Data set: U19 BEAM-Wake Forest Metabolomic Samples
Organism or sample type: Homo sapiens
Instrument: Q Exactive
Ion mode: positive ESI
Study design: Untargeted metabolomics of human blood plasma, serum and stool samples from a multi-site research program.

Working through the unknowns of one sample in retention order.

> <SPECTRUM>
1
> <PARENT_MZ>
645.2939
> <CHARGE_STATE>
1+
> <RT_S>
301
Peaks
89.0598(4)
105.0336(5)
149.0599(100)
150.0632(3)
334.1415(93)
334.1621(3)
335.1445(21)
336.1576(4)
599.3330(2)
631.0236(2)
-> [2M+Na]+ of C19H21NO3; best candidate, uncertain: Piperettine, O=C(C=CC=CC=Cc1ccc2c(c1)OCO2)N1CCCCC1. This ion alone may not settle the call.
Peaks:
  336.1576 C19H23NNaO3+
  334.1415 C19H21NNaO3+
  149.0599 C9H9O2+
  105.0336 C7H5O+

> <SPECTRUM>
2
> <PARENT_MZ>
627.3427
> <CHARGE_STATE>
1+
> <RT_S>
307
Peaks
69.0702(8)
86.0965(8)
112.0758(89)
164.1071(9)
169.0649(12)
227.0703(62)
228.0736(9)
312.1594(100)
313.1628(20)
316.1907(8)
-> Tentative composition C38H47N2O6+. This ion alone may not settle the call.
Peaks:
  316.1907 C19H26NO3+
  312.1594 C19H22NO3+
  227.0703 C14H11O3+
  169.0649 C12H9O+
  164.1071 C10H14NO+
  112.0758 C6H10NO+
  86.0965 C5H12N+
  69.0702 C5H9+

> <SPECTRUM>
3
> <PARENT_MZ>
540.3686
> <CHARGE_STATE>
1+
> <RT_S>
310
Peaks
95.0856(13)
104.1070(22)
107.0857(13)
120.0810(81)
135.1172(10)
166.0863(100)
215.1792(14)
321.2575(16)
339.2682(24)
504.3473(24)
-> [M+H]+ of C33H49NO5; best candidate, uncertain: Phe-DCA, CC(CCC(=O)NC(Cc1ccccc1)C(=O)O)C1CCC2C3CCC4CC(O)CCC4(C)C3CC(O)C12C.
Structure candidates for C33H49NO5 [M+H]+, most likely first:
  0.70 Phe-DCA, CC(CCC(=O)NC(Cc1ccccc1)C(=O)O)C1CCC2C3CCC4CC(O)CCC4(C)C3CC(O)C12C
  0.04 Phenylalanine conjugated chenodeoxycholic acid, CC(CCC(=O)NC(Cc1ccccc1)C(=O)O)C1CCC2C3C(O)CC4CC(O)CCC4(C)C3CCC12C
  0.26 not listed
Peaks:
  504.3473 C33H46NO3+ loss of 2 H2O
  339.2682 C24H35O+
  321.2575 C24H33+
  215.1792 C16H23+
  166.0863 C9H12NO2+
  135.1172 C10H15+
  120.0810 C8H10N+
  107.0857 C8H11+
  104.1070 C5H14NO+
  95.0856 C7H11+

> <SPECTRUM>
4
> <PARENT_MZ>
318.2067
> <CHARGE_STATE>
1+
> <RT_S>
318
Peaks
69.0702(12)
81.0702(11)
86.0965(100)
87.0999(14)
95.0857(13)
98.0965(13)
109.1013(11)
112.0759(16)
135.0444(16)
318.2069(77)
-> Tentative composition C19H28NO3+.
Peaks:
  318.2069 C19H28NO3+ precursor
  135.0444 C8H7O2+ loss of C11H21NO
  112.0759 C6H10NO+
  109.1013 C8H13+
  98.0965 C6H12N+
  95.0857 C7H11+
  86.0965 C5H12N+
  81.0702 C6H9+
  69.0702 C5H9+

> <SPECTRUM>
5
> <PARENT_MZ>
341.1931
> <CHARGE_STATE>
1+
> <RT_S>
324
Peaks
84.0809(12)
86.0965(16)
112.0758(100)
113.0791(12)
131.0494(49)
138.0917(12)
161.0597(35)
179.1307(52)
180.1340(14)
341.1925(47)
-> Small ions: 138.0917 C8H12NO+, 112.0758 C6H10NO+, 86.0965 C5H12N+, 84.0809 C5H10N+. Possible markers: 86.0965 (leucine or isoleucine immonium). Formula: undetermined. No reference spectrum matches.

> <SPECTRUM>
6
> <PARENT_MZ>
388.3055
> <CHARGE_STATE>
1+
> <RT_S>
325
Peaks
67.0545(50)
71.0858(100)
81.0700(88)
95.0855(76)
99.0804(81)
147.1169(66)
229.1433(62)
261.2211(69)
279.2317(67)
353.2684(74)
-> Ion C21H42NO5+, likely [M+NH4]+ of C21H38O5; structure open.
Peaks:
  353.2684 C21H37O4+ loss of H2O + NH3
  279.2317 C18H31O2+ loss of C3H11NO3
  261.2211 C18H29O+ loss of C3H13NO4
  229.1433 C12H21O4+ loss of C9H21NO
  147.1169 C11H15+
  99.0804 C6H11O+
  95.0855 C7H11+
  81.0700 C6H9+
  71.0858 C5H11+
  67.0545 C5H7+

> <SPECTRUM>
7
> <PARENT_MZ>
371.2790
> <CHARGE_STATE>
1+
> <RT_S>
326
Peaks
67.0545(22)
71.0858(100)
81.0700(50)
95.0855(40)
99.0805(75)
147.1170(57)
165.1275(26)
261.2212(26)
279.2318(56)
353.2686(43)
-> Probably MG 18:2;O, C21H38O5, as [M+H]+.
Peaks:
  353.2686 C21H37O4+ loss of H2O
  279.2318 C18H31O2+ loss of C3H8O3
  261.2212 C18H29O+ loss of C3H10O4
  165.1275 C11H17O+
  147.1170 C11H15+
  99.0805 C6H11O+
  95.0855 C7H11+
  81.0700 C6H9+
  71.0858 C5H11+
  67.0545 C5H7+

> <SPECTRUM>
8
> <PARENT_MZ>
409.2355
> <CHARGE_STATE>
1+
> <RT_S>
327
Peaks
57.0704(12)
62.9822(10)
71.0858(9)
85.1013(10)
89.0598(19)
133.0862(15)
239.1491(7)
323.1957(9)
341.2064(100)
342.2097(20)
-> Tentative composition C21H38KO5+. This ion alone may not settle the call.

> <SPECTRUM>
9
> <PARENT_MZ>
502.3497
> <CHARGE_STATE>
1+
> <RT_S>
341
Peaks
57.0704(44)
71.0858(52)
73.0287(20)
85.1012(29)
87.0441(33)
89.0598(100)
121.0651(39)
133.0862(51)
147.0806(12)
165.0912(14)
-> Small ions: 165.0912 C10H13O2+, 133.0862 C6H13O3+, 121.0651 C8H9O+, 89.0598 C4H9O2+, 87.0441 C4H7O2+, 85.1012 C6H13+, 73.0287 C3H5O2+, 71.0858 C5H11+, 57.0704 C4H9+. Possible markers: 133.0862 (polyethylene glycol unit), 89.0598 (polyethylene glycol unit). Formula: undetermined. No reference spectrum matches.

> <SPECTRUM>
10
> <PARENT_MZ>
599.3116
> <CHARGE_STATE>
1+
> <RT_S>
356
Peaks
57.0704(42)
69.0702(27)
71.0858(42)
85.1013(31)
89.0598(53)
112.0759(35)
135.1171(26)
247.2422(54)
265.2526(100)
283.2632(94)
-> Small ions: 135.1171 C10H15+, 112.0759 C6H10NO+, 89.0598 C4H9O2+, 85.1013 C6H13+, 71.0858 C5H11+, 69.0702 C5H9+, 57.0704 C4H9+. Possible markers: 89.0598 (polyethylene glycol unit). Formula: undetermined. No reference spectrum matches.

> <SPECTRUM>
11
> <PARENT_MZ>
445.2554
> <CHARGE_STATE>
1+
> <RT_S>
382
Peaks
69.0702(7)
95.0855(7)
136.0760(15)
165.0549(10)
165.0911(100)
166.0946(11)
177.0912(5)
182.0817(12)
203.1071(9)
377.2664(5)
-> Tentative composition C24H38NaO6+. This ion alone may not settle the call.
Peaks:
  203.1071 C13H15O2+
  177.0912 C11H13O2+
  165.0911 C10H13O2+
  165.0549 C9H9O3+
  95.0855 C7H11+
  69.0702 C5H9+

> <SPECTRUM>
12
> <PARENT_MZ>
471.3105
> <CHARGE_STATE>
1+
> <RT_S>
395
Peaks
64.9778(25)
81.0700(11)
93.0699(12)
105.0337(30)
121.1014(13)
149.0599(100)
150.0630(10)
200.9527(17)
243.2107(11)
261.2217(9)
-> Tentative composition C29H43O5+.
Peaks:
  261.2217 C18H29O+
  243.2107 C18H27+
  149.0599 C9H9O2+
  121.1014 C9H13+
  105.0337 C7H5O+
  93.0699 C7H9+
  81.0700 C6H9+

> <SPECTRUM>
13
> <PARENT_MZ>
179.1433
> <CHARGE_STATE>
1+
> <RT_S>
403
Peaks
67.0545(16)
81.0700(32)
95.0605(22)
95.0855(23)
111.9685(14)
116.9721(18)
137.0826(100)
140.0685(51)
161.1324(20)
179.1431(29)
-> Tentative composition C12H19O+. Much of the strong signal is not assigned to this ion.

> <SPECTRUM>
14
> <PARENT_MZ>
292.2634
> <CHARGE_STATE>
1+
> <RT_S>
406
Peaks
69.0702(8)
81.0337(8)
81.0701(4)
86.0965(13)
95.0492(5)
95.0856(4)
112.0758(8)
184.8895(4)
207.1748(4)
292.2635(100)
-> Probably FA 14:2 amide of piperidine, C19H33NO, as [M+H]+.
Peaks:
  292.2635 C19H34NO+ precursor
  207.1748 C14H23O+ loss of C5H11N
  112.0758 C6H10NO+ loss of C13H24
  95.0856 C7H11+ loss of C12H23NO
  95.0492 C6H7O+ loss of C13H27N
  86.0965 C5H12N+
  81.0701 C6H9+
  81.0337 C5H5O+
  69.0702 C5H9+

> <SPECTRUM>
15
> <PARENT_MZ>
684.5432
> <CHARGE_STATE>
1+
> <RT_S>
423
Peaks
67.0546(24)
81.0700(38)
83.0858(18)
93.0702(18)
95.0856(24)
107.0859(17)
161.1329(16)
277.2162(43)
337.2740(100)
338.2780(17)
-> Small ions: 161.1329 C12H17+, 107.0859 C8H11+, 95.0856 C7H11+, 93.0702 C7H9+, 83.0858 C6H11+, 81.0700 C6H9+, 67.0546 C5H7+. Tentative formulas, best first: C39H74NO8+ 0.29. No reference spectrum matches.

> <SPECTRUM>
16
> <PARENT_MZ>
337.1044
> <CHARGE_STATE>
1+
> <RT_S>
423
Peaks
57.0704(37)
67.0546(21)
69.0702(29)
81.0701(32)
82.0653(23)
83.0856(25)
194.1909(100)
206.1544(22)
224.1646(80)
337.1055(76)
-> Tentative composition C18H18NaO5+. This spectrum alone may not be enough to confirm it.

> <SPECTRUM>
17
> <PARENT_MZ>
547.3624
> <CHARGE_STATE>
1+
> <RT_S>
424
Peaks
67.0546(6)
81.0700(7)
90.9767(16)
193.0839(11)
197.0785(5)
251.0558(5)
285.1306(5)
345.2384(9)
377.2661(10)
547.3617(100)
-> Small ions: 81.0700 C6H9+, 67.0546 C5H7+. Formula: undetermined. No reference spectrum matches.

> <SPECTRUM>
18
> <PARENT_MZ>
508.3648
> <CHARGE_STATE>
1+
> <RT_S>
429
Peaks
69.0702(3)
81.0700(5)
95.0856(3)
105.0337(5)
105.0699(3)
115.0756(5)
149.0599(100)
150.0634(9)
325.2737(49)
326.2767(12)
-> Small ions: 115.0756 C6H11O2+, 81.0700 C6H9+. Tentative formulas, best first: C29H50NO6+ 0.17. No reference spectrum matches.

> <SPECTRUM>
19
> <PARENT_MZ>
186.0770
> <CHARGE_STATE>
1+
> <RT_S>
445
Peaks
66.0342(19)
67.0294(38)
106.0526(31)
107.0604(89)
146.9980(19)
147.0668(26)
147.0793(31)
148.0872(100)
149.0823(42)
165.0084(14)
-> Small ions: 149.0823 C7H9N4+, 147.0668 C7H7N4+, 107.0604 C6H7N2+, 67.0294 C3H3N2+, 66.0342 C4H4N+. Formula: undetermined. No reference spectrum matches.

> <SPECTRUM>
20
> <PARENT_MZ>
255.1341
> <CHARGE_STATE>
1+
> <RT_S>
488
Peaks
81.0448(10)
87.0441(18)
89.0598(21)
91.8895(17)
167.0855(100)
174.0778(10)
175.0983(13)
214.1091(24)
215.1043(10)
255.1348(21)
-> Small ions: 174.0778 C8H8N5+, 89.0598 C4H9O2+, 87.0441 C4H7O2+, 81.0448 C4H5N2+. Possible markers: 89.0598 (polyethylene glycol unit). Formula: undetermined. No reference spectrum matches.
